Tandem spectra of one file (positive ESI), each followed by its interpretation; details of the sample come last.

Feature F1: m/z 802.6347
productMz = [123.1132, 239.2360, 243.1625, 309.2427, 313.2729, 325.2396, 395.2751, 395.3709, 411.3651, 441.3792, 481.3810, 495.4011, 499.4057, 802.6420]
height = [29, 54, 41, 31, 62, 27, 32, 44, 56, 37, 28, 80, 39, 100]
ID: No annotation. Retention time: 18.0 min.

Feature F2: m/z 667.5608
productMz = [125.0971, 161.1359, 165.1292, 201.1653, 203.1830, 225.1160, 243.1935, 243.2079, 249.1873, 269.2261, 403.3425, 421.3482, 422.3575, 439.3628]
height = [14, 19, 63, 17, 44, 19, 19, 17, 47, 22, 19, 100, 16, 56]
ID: Not annotated. Retention time: 18.0 min.

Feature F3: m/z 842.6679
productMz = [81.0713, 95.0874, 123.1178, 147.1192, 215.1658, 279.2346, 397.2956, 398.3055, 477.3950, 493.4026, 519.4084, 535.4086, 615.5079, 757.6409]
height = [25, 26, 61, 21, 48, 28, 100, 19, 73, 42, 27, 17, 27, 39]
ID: Composition C48H92NO10+; not identified further. This scan alone may not settle the call. Retention time: 18.0 min.

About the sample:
Organism: Euphorbia abdelkuri
Acquired on: maXis
Extract: ethyl acetate then acetonitrile
Method: LC-MS/MS reverse phase C18, ESI positive, qTOF maXis II
Material: whole plant, pooled specimens
Setting: botanical garden greenhouse
Data set: Metabolomic profiles of 43 Euphorbia species
MassIVE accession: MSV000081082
